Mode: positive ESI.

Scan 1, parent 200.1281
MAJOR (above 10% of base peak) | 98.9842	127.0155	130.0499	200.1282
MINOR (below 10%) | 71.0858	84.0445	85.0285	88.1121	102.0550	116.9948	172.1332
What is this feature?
Ion formula C10H18NO3+; adduct and structure open. This ion alone may not settle the call. Elutes at 476 s.

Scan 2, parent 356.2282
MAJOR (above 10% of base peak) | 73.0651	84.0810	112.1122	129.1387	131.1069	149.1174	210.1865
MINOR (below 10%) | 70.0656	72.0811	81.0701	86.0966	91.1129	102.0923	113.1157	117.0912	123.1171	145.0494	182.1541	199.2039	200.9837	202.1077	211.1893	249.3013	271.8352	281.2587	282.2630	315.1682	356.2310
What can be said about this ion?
Candidate ion formulas, none certain: C15H34NO8+ 0.39. Low-mass fragments fit 149.1174 C7H17O3+, 131.1069 C7H15O2+, 129.1387 C7H17N2+, 112.1122 C7H14N+, 84.0810 C5H10N+, 73.0651 C4H9O+. Commonly read as 84.0810 (lysine or pipecolate immonium), though other structures fit. Elutes at 473 s.

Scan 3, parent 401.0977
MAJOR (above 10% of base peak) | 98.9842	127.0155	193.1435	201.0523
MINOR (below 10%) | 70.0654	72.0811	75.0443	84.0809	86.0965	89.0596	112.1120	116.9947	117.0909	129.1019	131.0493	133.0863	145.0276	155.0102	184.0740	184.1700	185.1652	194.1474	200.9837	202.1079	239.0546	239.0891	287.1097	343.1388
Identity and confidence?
Best ion formula, uncertain: C10H27O12P2+. This scan alone may not settle the call. Elutes at 478 s.
Possible structures for C5H13O6P [2M+H]+ (probability): 2,3-dihydroxypropyl ethyl hydrogen phosphate, CCOP(=O)(O)OCC(O)CO 0.26; 1,3-dihydroxypropan-2-yl ethyl hydrogen phosphate, CCOP(=O)(O)OC(CO)CO 0.14; not listed 0.60
Peaks: 98.9842 H4O4P+; 117.0909 C6H13O2+; 127.0155 C2H8O4P+; 155.0102 C3H8O5P+; 193.1435 C9H21O4+; 201.0523 C5H14O6P+

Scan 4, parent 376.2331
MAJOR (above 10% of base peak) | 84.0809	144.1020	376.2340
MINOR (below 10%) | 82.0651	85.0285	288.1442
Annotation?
Best ion formula, uncertain: C18H34NO7+. Elutes at 475 s.
Peaks: 84.0809 C5H10N+; 144.1020 C7H14NO2+; 376.2340 C18H34NO7+ precursor

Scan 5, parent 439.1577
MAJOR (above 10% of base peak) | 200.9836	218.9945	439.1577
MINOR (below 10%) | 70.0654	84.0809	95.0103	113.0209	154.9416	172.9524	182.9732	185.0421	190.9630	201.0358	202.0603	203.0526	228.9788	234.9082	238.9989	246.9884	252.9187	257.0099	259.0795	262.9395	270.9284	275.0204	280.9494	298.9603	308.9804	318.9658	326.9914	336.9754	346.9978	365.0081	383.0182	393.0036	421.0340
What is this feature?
Ion formula C19H28NaO10+; adduct and structure open. This scan alone may not settle the call. Elutes at 480 s.

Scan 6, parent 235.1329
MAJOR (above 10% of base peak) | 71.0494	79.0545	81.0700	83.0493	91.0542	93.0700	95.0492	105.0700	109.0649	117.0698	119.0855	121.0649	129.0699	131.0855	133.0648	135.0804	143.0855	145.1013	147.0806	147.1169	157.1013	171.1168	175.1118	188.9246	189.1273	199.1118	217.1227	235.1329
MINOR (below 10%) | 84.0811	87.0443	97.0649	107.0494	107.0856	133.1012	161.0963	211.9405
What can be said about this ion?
Neutral losses: H2O to 217.1227, CH2O2 to 189.1273, C2H4O2 to 175.1118, CH2O2 + H2O to 171.1168. Low-mass fragments fit 171.1168 C13H15+, 157.1013 C12H13+, 147.1169 C11H15+, 145.1013 C11H13+, 143.0855 C11H11+, 135.0804 C9H11O+, 133.1012 C10H13+, 131.0855 C10H11+, 129.0699 C10H9+, 121.0649 C8H9O+, 119.0855 C9H11+, 117.0698 C9H9+, 109.0649 C7H9O+, 107.0856 C8H11+, 107.0494 C7H7O+, 105.0700 C8H9+, 97.0649 C6H9O+, 95.0492 C6H7O+, 93.0700 C7H9+, 91.0542 C7H7+, 87.0443 C4H7O2+, 84.0811 C5H10N+, 83.0493 C5H7O+, 81.0700 C6H9+, 79.0545 C6H7+, 71.0494 C4H7O+. Commonly read as 91.0542 (benzyl or tropylium), 84.0811 (lysine or pipecolate immonium), though other structures fit. Elutes at 480 s.

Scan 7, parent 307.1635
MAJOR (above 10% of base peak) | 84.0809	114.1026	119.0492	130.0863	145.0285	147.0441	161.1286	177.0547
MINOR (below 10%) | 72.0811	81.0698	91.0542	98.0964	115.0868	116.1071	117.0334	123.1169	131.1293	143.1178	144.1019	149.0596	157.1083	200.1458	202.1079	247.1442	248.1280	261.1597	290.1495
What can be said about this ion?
Ion C16H23N2O4+, likely [M+H]+ of C16H22N2O4; structure open. This scan alone may not settle the call. Elutes at 475 s.
Peaks: 72.0811 C4H10N+; 84.0809 C5H10N+; 98.0964 C6H12N+; 115.0868 C5H11N2O+; 117.0334 C8H5O+; 119.0492 C8H7O+; 130.0863 C6H12NO2+; 145.0285 C9H5O2+; 147.0441 C9H7O2+; 161.1286 C7H17N2O2+; 177.0547 C10H9O3+; 247.1442 C14H19N2O2+ loss of C2H4O2; 248.1280 C14H18NO3+ loss of C2H5NO

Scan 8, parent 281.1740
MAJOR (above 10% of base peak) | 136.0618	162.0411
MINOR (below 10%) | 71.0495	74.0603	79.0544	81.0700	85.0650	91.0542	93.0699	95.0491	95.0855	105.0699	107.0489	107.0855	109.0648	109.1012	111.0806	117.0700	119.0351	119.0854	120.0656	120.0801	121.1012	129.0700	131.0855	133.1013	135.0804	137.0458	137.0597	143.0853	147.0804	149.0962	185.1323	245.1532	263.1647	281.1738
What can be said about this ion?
Best ion formula, uncertain: C16H25O4+. This scan alone may not settle the call. Much of the strong signal is not assigned to this ion. Elutes at 484 s.

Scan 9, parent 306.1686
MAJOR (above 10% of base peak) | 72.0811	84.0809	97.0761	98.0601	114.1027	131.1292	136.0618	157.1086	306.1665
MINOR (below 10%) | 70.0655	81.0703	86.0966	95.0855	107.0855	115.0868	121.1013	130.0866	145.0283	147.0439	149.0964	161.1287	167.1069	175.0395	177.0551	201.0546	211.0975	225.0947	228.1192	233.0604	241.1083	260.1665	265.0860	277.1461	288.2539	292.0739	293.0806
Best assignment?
Low-mass fragments fit 161.1287 C7H17N2O2+, 149.0964 C10H13O+, 136.0618 C5H6N5+, 131.1292 C5H15N4+, 121.1013 C9H13+, 115.0868 C5H11N2O+, 114.1027 C5H12N3+, 107.0855 C8H11+, 98.0601 C5H8NO+, 97.0761 C5H9N2+, 84.0809 C5H10N+, 72.0811 C4H10N+. Commonly read as 84.0809 (lysine or pipecolate immonium), though other structures fit. Elutes at 473 s.

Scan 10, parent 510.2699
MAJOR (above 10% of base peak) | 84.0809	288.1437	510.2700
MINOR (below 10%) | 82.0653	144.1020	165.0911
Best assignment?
Best ion formula, uncertain: C26H40NO9+. This ion alone may not settle the call. Elutes at 475 s.
Peaks: 84.0809 C5H10N+; 144.1020 C7H14NO2+; 288.1437 C13H22NO6+; 510.2700 C26H40NO9+ precursor

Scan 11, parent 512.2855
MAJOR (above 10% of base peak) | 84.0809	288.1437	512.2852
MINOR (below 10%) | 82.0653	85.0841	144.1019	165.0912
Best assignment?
Candidate ion formulas, none certain: C26H42NO9+ 0.82; C27H46NO4S2+ 0.14. Assuming C26H42NO9+: fragments: 288.1437 C13H22NO6+, 165.0912 C10H13O2+. Elutes at 474 s.

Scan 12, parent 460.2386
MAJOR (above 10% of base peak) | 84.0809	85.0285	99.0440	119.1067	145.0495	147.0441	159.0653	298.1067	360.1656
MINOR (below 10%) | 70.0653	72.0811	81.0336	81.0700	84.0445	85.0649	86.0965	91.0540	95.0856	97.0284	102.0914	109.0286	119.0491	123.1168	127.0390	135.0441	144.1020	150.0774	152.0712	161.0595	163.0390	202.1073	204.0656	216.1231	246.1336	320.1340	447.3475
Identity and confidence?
Best ion formula, uncertain: C18H38NO12+. This scan alone may not settle the call. Elutes at 485 s.
Peaks: 81.0700 C6H9+; 85.0285 C4H5O2+; 97.0284 C5H5O2+; 99.0440 C5H7O2+; 119.0491 C8H7O+; 119.1067 C6H15O2+; 123.1168 C9H15+; 127.0390 C6H7O3+; 145.0495 C6H9O4+; 147.0441 C9H7O2+; 159.0653 C7H11O4+; 202.1073 C9H16NO4+; 360.1656 C16H26NO8+

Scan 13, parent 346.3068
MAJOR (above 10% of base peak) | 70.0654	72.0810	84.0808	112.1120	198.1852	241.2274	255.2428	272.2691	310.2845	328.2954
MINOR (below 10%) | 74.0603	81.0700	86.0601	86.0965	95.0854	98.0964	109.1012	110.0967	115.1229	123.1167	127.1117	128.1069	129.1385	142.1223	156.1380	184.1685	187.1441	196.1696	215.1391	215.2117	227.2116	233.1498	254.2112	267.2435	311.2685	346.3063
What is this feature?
Best ion formula, uncertain: C18H40N3O3+. This scan alone may not settle the call. Elutes at 484 s.
Peaks: 70.0654 C4H8N+; 72.0810 C4H10N+; 84.0808 C5H10N+; 86.0601 C4H8NO+; 86.0965 C5H12N+; 98.0964 C6H12N+; 112.1120 C7H14N+; 127.1117 C8H15O+; 128.1069 C7H14NO+; 129.1385 C7H17N2+; 187.1441 C9H19N2O2+; 198.1852 C12H24NO+; 241.2274 C14H29N2O+; 254.2112 C15H28NO2+ loss of C3H12N2O; 255.2428 C15H31N2O+ loss of C3H9NO2; 272.2691 C15H34N3O+ loss of C3H6O2; 310.2845 C18H36N3O+ loss of 2 H2O; 328.2954 C18H38N3O2+ loss of H2O; 346.3063 C18H40N3O3+ precursor

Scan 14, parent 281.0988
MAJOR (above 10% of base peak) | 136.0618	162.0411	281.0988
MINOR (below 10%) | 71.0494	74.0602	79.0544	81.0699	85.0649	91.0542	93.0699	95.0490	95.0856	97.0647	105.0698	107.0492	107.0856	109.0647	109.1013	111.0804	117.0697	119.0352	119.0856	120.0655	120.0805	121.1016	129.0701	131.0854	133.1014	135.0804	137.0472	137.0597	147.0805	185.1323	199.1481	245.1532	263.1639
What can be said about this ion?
[M+H]+ of C10H12N6O4; best candidate, uncertain: 3-hydroxy-2-(7H-purin-6-ylcarbamoylamino)butanoic acid, CC(O)C(NC(=O)Nc1ncnc2nc[nH]c12)C(=O)O. Elutes at 485 s.
Possible structures for C10H12N6O4 [M+H]+ (probability): 3-hydroxy-2-(7H-purin-6-ylcarbamoylamino)butanoic acid, CC(O)C(NC(=O)Nc1ncnc2nc[nH]c12)C(=O)O 0.62; not listed 0.38
Peaks: 79.0544 C6H7+; 81.0699 C6H9+; 120.0655 C4H10NO3+; 136.0618 C5H6N5+; 162.0411 C6H4N5O+; 281.0988 C10H13N6O4+ precursor

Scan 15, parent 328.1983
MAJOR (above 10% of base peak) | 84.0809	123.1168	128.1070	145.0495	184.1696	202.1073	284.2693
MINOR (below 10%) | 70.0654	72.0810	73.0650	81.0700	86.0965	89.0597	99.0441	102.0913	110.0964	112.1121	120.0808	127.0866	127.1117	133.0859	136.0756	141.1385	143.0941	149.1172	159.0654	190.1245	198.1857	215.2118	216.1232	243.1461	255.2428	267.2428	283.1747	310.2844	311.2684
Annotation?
Low-mass fragments fit 128.1070 C7H14NO+, 123.1168 C9H15+, 120.0808 C8H10N+, 110.0964 C7H12N+, 86.0965 C5H12N+, 84.0809 C5H10N+, 81.0700 C6H9+, 73.0650 C4H9O+, 72.0810 C4H10N+, 70.0654 C4H8N+. Commonly read as 84.0809 (lysine or pipecolate immonium), though other structures fit. Elutes at 473 s.

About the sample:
Organism: Solanum lycopersicum
Instrument: Q Exactive
Extract: methanol-water (1:1)
Method: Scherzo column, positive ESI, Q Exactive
Time: 48h
Material: Seedling
Data set: Tomato Endophyte Positive Mode
MassIVE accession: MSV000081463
